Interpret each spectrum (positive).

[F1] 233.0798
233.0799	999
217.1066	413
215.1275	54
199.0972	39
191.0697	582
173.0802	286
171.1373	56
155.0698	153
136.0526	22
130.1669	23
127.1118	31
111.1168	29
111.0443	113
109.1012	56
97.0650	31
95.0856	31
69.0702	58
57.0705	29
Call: Likely formula C13H12O4 ([M+H]+, ion C13H13O4+). RT = 491 s

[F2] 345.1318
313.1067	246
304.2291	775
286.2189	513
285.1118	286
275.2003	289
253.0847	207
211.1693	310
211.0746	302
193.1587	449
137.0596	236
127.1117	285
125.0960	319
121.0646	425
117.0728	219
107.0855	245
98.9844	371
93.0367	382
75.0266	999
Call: Best ion formula, uncertain: C19H21O6+. Much of the strong signal is not assigned to this ion. RT = 492 s

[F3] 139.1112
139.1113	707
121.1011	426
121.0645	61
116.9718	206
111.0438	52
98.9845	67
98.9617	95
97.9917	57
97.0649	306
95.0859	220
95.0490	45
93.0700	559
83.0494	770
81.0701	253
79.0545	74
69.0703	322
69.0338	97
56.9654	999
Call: Ion formula C9H15O+; adduct and structure open. RT = 493 s.
Assigned peaks: 69.0338: C4H5O+ loss of C5H10; 69.0703: C5H9+ loss of C4H6O; 79.0545: C6H7+ loss of C3H8O; 81.0701: C6H9+ loss of C3H6O; 83.0494: C5H7O+ loss of C4H8; 93.0700: C7H9+ loss of C2H6O; 95.0490: C6H7O+ loss of C3H8; 95.0859: C7H11+ loss of C2H4O; 97.0649: C6H9O+ loss of C3H6; 121.1011: C9H13+ loss of H2O; 139.1113: precursor

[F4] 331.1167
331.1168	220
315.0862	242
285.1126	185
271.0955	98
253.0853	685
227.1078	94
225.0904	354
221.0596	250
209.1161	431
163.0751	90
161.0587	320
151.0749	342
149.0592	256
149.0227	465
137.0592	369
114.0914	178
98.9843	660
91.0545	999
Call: Likely formula C18H18O6 ([M+H]+, ion C18H19O6+). RT = 494 s.
Ranked candidates for C18H18O6 [M+H]+: 3,4-bis(4-hydroxy-3-methoxyphenyl)oxolan-2-one, COc1cc(C2COC(=O)C2c2ccc(O)c(OC)c2)ccc1O (0.11); something else (0.89)
Assigned peaks: 91.0545: C7H7+; 137.0592: C8H9O2+; 149.0227: C8H5O3+; 149.0592: C9H9O2+; 151.0749: C9H11O2+; 161.0587: C10H9O2+; 163.0751: C10H11O2+; 221.0596: C15H9O2+; 225.0904: C15H13O2+; 253.0853: C16H13O3+ loss of C2H6O3; 271.0955: C16H15O4+ loss of C2H4O2; 285.1126: C17H17O4+ loss of CH2O2; 315.0862: C17H15O6+ loss of CH4; 331.1168: precursor

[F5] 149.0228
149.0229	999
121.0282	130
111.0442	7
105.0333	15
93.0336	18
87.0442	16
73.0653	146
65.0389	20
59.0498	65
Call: Ion formula C8H5O3+; adduct and structure open. RT = 494 s

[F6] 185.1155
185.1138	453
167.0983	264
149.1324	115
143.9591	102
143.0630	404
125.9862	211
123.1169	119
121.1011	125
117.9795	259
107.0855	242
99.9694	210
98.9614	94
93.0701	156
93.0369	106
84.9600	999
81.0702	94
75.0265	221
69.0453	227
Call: Ion formula C10H17O3+; adduct and structure open. A better scan would help confirm this. Much of the strong signal is not assigned to this ion. RT = 496 s

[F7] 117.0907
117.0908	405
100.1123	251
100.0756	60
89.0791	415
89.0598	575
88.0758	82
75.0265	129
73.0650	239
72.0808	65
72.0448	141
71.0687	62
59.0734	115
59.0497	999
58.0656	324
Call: Best ion formula, uncertain: C6H13O2+. RT = 497 s.
Assigned peaks: 59.0497: C3H7O+ loss of C3H6O; 73.0650: C4H9O+ loss of C2H4O; 89.0598: C4H9O2+ loss of C2H4; 117.0908: precursor

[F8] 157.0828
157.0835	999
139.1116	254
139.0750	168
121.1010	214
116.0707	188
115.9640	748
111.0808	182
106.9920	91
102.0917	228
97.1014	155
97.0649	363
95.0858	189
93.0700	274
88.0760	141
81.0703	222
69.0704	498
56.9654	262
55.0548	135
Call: Best ion formula, uncertain: C6H14NaO3+. Another ion of the same compound would help confirm this. Much of the strong signal is not assigned to this ion. RT = 498 s

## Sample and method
The study covers: Bacteria, Fungi
Instrument: Q Exactive Plus
Material: building material coupon swab
Setting: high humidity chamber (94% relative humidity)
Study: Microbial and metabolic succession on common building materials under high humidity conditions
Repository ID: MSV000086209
